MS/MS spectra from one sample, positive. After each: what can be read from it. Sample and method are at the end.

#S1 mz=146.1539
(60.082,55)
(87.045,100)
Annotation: Likely formula C8H19NO ([M+H]+, ion C8H20NO+). The spectrum may be mixed. tR 0.2 min. Collision energy 30.

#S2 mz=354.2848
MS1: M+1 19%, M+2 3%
(59.050,13) (C3H7O+)
(92.103,12)
(102.104,9)
(103.076,100) (C5H11O2+)
(119.070,12) (C5H11O3+)
(126.073,8)
(308.176,11)
(335.080,10)
Annotation: Best ion formula, uncertain: C17H40NO6+. tR 0.2 min. Collision energy 30.
Possible structures for C17H36O6 [M+NH4]+ (probability): CCCCOCCOCCOCOCCOCCOCCCC: 0.09; CCCCCCOCCOCCOCCOCCOCCOC: 0.04; something else: 0.87

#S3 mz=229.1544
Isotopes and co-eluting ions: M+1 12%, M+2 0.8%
(58.066,1) (C3H8N+)
(60.082,3) (C3H10N+ protonated trimethylamine)
(70.066,3) (C4H8N+ pyrrolinium (proline/pyrrolidine immonium))
(112.896,2)
(114.055,1) (C5H8NO2+)
(124.076,1) (C7H10NO+)
(142.086,9) (C7H12NO2+)
(170.081,1) (C8H12NO3+)
(229.154,100) (C11H21N2O3+ precursor)
Annotation: [M]+ of C11H21N2O3, probably Tmap, CC(C(=O)N1CCCC1C(=O)[O-])[N+](C)(C)C. Likely class: Carboxylic acids and derivatives. tR 0.2 min. Collision energy 30.
Possible structures for C11H20N2O3 [M]+ (probability): Tmap, CC(C(=O)N1CCCC1C(=O)[O-])[N+](C)(C)C: 0.70; something else: 0.30

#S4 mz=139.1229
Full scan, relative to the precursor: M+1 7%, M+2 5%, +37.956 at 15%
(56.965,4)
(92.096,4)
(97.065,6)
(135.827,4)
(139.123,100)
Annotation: Best ion formula, uncertain: C8H15N2+. tR 0.1 min. Collision energy 30.

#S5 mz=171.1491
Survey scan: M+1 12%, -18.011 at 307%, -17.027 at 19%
(72.045,32) (C3H6NO+)
(75.978,9)
(83.086,10) (C6H11+)
(89.072,61) (C3H9N2O+)
(91.092,7)
(92.101,10)
(92.106,9)
(130.050,12)
(171.149,100) (C9H19N2O+ precursor)
Annotation: [M+H]+ of C9H18N2O; best candidate, uncertain: 3-Cyclohexyl-1,1-dimethylurea, CN(C)C(=O)NC1CCCCC1. tR 0.2 min. Collision energy 30.
Possible structures for C9H18N2O [M+H]+ (probability): 3-Cyclohexyl-1,1-dimethylurea, CN(C)C(=O)NC1CCCCC1: 0.52; something else: 0.48

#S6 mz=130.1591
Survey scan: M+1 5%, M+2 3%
(57.071,3) (C4H9+)
(60.045,5)
(74.097,5) (C4H12N+)
(84.045,7)
(84.081,10)
(88.076,5)
(88.113,51) (C5H14N+)
(89.015,3)
(112.076,4)
(121.045,3)
(130.159,100) (C8H20N+ precursor)
Annotation: Composition C8H20N+; not identified further. Likely class: Organonitrogen compounds. This scan alone may not settle the call. tR 0.1 min. Collision energy 30.

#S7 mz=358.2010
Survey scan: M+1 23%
(92.101,25)
(99.888,14)
(135.080,21) (C9H11O+)
(161.096,22) (C11H13O+)
(165.162,14)
(191.107,100) (C12H15O2+)
(220.896,15)
(244.102,19)
(330.039,16)
Annotation: Composition C21H28NO4+; not identified further. This scan alone may not settle the call. tR 0.2 min. Collision energy 30.

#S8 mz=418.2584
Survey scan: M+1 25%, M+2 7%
(92.103,26)
(117.923,24)
(135.080,42) (C9H11O+)
(152.889,29)
(191.106,100) (C12H15O2+)
(194.169,29)
(209.117,46) (C12H17O3+)
(273.096,29)
(329.409,34)
Annotation: Best ion formula, uncertain: C24H36NO5+. tR 0.2 min. Collision energy 30.

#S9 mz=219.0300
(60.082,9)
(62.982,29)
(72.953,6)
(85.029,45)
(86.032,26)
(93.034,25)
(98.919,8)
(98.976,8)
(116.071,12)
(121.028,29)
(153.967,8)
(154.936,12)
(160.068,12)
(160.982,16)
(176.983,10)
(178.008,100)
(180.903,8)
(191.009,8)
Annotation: Reads as inorganic or metal-containing ion. This scan alone may not settle the call. The spectrum may be mixed. tR 0.2 min. Collision energy 30.

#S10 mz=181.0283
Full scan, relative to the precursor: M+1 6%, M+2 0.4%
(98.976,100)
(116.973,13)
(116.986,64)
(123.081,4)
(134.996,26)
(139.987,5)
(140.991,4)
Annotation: Reads as inorganic or metal-containing ion. tR 0.2 min. Collision energy 30.

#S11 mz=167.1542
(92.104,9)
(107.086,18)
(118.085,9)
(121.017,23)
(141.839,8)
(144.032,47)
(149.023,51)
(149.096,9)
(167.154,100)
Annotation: Best ion formula, uncertain: C10H19N2+. The call may need more than this one scan. The spectrum may be mixed. tR 0.1 min. Collision energy 30.

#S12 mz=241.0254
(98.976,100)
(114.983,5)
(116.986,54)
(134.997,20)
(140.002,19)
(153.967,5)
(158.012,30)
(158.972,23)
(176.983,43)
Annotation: Reads as inorganic or metal-containing ion. The spectrum may be mixed. tR 0.2 min. Collision energy 30.

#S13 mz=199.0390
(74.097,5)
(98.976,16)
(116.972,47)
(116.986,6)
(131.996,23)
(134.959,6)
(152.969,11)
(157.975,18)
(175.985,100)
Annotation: Reads as inorganic or metal-containing ion. The spectrum may be mixed. tR 0.1 min. Collision energy 30.

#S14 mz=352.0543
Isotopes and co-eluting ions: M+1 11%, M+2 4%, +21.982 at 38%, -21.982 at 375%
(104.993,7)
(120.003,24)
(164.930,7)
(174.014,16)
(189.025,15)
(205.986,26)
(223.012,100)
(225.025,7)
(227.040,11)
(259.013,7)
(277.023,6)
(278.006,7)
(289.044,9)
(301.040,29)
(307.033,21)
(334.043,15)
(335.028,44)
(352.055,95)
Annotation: Losses from the precursor: NH3 to 335.028, CH3NO to 307.033, C5H7NO3 to 223.012. tR 0.2 min. Collision energy 30.

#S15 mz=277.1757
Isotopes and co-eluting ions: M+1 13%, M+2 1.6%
(51.068,7)
(60.997,6)
(89.869,7)
(92.105,8)
(100.076,39) (C5H10NO+)
(112.076,10) (C6H10NO+)
(130.086,35) (C6H12NO2+)
(174.112,84) (C8H16NO3+)
(269.101,8)
(277.175,100) (C12H25N2O5+ precursor)
Annotation: Best ion formula, uncertain: C12H25N2O5+. tR 0.2 min. Collision energy 30.

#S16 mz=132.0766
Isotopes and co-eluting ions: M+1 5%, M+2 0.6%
(90.055,100) (C3H8NO2+)
(132.077,72) (C4H10N3O2+ precursor)
Annotation: [M+H]+ of C4H9N3O2, probably Creatine, CN(CC(=O)O)C(=N)N. Likely class: Carboxylic acids and derivatives. tR 0.2 min. Collision energy 30.
Possible structures for C4H9N3O2 [M+H]+ (probability): Creatine, CN(CC(=O)O)C(=N)N: 0.86; something else: 0.14

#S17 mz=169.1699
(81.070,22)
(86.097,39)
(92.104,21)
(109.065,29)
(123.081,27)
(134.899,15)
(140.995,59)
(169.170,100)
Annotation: Best ion formula, uncertain: C10H21N2+. The spectrum may be mixed. tR 0.1 min. Collision energy 30.

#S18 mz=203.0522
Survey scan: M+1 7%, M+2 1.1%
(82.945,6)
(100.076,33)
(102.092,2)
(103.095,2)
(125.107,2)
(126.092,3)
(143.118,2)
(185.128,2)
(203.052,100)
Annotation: Best ion formula, uncertain: C6H12NaO6+. tR 0.2 min. Collision energy 30.

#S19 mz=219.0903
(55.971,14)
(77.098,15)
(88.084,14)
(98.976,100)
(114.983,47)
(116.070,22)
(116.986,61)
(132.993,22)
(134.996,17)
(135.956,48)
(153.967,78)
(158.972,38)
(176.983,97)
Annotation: Reads as inorganic or metal-containing ion. The spectrum may be mixed. tR 0.1 min. Collision energy 30.

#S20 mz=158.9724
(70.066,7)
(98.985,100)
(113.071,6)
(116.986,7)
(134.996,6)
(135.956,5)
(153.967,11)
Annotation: Reads as inorganic or metal-containing ion. The spectrum may be mixed. tR 0.2 min. Collision energy 30.

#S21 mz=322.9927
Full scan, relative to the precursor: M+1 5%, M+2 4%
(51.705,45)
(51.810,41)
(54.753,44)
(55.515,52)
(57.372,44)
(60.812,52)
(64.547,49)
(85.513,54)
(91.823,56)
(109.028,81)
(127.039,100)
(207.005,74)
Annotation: Composition C6H13O11P2+; not identified further. Some main peaks are unassigned, so the spectrum may be mixed. tR 0.1 min. Collision energy 30.

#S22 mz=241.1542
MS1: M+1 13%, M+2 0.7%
(58.066,1) (C3H8N+)
(84.081,1) (C5H10N+)
(128.107,1) (C7H14NO+)
(180.905,1)
(196.096,1) (C10H14NO3+)
(241.154,100) (C12H21N2O3+ precursor)
Annotation: Best ion formula, uncertain: C12H21N2O3+. tR 0.2 min. Collision energy 30.

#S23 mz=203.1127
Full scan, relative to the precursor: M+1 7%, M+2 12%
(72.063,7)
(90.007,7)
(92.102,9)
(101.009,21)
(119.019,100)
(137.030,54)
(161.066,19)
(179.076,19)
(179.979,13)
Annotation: Reads as magnesium adduct ion (MgC8H19O4+). tR 0.2 min. Collision energy 30.

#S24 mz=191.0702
(70.911,6)
(135.080,18) (C9H11O+)
(149.023,100) (C8H5O3+)
Annotation: Best ion formula, uncertain: C11H11O3+. The spectrum may be mixed. tR 0.1 min. Collision energy 30.

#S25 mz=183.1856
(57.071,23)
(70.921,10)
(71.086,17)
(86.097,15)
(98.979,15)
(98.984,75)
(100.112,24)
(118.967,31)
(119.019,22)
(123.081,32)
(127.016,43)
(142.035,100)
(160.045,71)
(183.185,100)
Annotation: Best ion formula, uncertain: C11H23N2+. The call may need more than this one scan. Some main peaks are unassigned, so the spectrum may be mixed. The spectrum may be mixed. tR 0.1 min. Collision energy 30.

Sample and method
Organism or sample type: Homo sapiens
MS platform: Thermo Q Exactive Orbitrap
Method: lipidomics, positive mode
Extract: MeOH:MeCN:H2O (5:3:2)
Material: cultured CD34+-derived reticulocytes
Dataset: Complete absence of GLUT1 does not impair human terminal erythroid differentiation
